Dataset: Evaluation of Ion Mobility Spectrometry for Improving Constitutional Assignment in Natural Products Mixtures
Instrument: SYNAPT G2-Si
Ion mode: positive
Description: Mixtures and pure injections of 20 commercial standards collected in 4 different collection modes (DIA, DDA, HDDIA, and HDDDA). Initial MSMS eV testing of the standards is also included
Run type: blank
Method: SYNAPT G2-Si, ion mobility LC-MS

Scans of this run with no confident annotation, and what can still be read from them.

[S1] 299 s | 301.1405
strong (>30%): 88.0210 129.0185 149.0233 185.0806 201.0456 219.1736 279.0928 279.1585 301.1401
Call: Best ion formula, uncertain: C16H22NaO4+. Much of the strong signal is not assigned to this ion.

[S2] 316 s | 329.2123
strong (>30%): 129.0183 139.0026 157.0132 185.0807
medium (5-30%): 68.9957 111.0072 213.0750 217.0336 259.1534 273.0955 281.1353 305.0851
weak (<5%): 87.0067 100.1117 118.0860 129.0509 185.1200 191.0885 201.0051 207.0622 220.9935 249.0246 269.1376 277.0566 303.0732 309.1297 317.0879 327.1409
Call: Small ions: 129.0183 C5H5O4+, 111.0072 C5H3O3+.

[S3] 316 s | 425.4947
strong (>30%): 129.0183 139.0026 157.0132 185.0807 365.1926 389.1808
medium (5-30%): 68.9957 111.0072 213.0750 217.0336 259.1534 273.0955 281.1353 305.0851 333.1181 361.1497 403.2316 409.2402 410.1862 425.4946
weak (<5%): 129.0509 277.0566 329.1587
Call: Small ions: 157.0132 C6H5O5+, 129.0183 C5H5O4+, 111.0072 C5H3O3+.

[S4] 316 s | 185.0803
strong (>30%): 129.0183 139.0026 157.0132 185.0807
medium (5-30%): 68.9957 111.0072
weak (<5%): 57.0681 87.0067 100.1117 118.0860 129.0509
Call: Best ion formula, uncertain: C9H13O4+. This spectrum alone may not be enough to confirm it.
Fragment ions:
185.0807 C9H13O4+ precursor
129.0183 C5H5O4+ (C4H8 lost)
111.0072 C5H3O3+ (C4H10O lost)

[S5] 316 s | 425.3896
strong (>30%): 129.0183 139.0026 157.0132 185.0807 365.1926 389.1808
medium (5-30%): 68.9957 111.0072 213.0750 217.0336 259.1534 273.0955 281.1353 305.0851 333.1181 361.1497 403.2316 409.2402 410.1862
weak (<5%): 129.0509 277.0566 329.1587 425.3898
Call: Small ions: 157.0132 C6H5O5+, 129.0183 C5H5O4+, 111.0072 C5H3O3+.

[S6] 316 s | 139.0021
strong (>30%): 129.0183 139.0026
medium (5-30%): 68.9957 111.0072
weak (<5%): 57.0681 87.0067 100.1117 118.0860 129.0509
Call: Composition C6H3O4+; not identified further. May be an in-source fragment. Much of the strong signal is not assigned to this ion.

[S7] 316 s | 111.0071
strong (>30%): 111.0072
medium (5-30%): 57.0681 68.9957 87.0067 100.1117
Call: Composition C5H3O3+; not identified further. Another ion of the same compound would help confirm this.

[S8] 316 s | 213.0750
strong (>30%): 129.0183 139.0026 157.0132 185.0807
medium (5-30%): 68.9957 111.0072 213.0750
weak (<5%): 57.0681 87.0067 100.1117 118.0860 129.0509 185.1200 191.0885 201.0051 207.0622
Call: Best ion formula, uncertain: C10H13O5+. This spectrum alone may not be enough to confirm it.
Chance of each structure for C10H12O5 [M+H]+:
butyl 2-(2,5-dioxofuran-3-yl)acetate, CCCCOC(=O)CC1=CC(=O)OC1=O 0.06
5-butoxycarbonylfuran-2-carboxylic acid, CCCCOC(=O)c1ccc(C(=O)O)o1 0.03
CC(C)COC(=O)C=C1C=C(O)C(=O)O1 0.03
other 0.88
Fragment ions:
213.0750 C10H13O5+ precursor
185.0807 C9H13O4+ (CO lost)
157.0132 C6H5O5+ (C4H8 lost)
129.0183 C5H5O4+ (C5H8O lost)
111.0072 C5H3O3+
